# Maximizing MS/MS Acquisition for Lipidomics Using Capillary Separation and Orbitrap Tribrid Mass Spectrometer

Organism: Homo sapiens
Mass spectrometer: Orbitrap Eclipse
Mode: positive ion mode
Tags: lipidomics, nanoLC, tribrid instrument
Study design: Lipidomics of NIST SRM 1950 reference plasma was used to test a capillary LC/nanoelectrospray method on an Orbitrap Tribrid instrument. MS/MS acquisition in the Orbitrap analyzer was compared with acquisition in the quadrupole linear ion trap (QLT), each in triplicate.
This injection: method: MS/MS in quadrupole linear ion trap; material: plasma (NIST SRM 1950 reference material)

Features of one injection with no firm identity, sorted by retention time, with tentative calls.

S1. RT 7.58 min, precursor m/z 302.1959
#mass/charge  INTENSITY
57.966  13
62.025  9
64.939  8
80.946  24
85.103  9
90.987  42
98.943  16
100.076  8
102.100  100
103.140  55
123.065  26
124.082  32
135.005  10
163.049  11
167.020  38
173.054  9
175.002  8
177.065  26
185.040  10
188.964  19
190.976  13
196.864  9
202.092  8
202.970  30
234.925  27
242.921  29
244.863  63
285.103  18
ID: Best ion formula, uncertain: C15H28NO5+. This scan alone may not settle the call. Much of the strong signal is not assigned to this ion.

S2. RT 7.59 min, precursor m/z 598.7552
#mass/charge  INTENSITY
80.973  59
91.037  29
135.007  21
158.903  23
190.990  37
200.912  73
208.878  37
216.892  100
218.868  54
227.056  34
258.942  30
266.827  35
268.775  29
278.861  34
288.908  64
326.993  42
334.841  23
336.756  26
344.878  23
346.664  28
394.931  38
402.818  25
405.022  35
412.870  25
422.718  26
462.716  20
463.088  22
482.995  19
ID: Likely inorganic or metal-containing ion.

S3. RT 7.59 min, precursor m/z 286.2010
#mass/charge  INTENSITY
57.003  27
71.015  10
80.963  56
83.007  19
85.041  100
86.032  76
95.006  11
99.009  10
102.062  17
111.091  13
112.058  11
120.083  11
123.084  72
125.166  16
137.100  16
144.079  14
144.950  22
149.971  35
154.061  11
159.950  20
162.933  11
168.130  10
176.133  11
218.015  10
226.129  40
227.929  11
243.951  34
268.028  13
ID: No confident formula. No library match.

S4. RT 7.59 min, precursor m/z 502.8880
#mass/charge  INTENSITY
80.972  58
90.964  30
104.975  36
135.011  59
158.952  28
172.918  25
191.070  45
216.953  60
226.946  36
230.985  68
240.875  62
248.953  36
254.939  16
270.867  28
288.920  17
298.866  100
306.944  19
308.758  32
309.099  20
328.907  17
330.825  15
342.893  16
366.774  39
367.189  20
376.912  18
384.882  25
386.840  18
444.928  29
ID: Likely inorganic or metal-containing ion.

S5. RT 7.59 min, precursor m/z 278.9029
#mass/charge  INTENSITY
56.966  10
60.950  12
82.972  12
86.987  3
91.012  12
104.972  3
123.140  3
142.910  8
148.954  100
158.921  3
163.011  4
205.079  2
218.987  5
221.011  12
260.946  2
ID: Likely inorganic or metal-containing ion.

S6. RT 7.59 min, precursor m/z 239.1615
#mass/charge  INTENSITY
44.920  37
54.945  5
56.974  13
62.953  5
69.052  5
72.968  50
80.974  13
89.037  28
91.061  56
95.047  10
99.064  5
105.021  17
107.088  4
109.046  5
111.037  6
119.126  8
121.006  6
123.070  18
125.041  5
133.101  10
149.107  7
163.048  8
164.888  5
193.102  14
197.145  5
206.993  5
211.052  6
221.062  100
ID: No confident formula. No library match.

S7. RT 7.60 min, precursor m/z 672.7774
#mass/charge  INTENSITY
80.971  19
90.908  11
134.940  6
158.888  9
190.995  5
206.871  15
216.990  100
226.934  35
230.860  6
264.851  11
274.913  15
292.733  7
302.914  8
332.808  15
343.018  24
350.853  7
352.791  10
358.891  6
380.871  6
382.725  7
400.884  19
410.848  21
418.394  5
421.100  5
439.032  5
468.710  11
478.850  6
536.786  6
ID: Likely inorganic or metal-containing ion.

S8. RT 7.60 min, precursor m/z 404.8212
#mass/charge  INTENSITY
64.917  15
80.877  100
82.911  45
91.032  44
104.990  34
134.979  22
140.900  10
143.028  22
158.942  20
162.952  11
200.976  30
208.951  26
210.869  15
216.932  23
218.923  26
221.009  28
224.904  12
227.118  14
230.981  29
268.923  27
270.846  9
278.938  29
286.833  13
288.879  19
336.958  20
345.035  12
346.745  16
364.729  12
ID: Likely inorganic or metal-containing ion.

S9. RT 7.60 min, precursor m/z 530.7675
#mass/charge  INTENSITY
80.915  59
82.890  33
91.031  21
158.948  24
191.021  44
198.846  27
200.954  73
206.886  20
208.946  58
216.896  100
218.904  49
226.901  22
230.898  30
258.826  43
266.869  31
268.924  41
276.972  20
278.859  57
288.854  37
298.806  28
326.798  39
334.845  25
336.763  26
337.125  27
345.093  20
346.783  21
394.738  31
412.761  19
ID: Likely inorganic or metal-containing ion.

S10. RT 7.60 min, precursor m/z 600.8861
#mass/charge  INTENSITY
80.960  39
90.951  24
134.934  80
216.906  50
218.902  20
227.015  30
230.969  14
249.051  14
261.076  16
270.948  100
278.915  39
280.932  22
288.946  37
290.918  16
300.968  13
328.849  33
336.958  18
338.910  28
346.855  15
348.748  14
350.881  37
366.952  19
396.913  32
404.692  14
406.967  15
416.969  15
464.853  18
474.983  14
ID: Likely inorganic or metal-containing ion.

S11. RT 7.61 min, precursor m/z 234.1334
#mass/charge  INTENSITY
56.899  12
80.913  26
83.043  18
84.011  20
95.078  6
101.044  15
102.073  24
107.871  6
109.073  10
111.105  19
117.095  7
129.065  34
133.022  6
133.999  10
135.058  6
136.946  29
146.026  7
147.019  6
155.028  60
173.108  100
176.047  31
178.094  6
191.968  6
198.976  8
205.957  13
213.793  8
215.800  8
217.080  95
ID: No confident formula. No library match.

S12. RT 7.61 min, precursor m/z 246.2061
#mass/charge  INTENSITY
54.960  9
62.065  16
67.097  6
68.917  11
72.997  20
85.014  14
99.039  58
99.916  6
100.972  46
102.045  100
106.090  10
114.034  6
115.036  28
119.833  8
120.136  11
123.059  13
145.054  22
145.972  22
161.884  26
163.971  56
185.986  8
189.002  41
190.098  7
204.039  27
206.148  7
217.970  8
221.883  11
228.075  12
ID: Best ion formula, uncertain: C13H28NO3+. Much of the strong signal is not assigned to this ion.

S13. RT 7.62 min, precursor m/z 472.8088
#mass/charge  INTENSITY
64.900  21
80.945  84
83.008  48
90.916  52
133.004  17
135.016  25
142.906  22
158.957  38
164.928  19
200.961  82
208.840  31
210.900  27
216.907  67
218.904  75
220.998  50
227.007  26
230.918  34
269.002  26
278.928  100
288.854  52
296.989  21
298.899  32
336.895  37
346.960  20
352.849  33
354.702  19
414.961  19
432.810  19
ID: Likely inorganic or metal-containing ion.

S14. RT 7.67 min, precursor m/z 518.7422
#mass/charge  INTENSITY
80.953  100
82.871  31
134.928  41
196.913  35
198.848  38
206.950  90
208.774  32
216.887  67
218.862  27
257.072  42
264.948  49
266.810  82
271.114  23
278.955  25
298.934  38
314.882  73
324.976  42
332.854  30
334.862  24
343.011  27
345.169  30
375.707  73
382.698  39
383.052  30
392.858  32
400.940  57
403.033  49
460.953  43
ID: Likely inorganic or metal-containing ion.

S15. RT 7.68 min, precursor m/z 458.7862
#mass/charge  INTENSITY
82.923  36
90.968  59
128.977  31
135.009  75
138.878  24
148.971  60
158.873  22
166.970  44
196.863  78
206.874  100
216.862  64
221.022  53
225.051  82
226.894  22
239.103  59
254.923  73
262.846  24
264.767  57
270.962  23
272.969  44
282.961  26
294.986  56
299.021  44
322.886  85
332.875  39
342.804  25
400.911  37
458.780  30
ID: Likely inorganic or metal-containing ion.
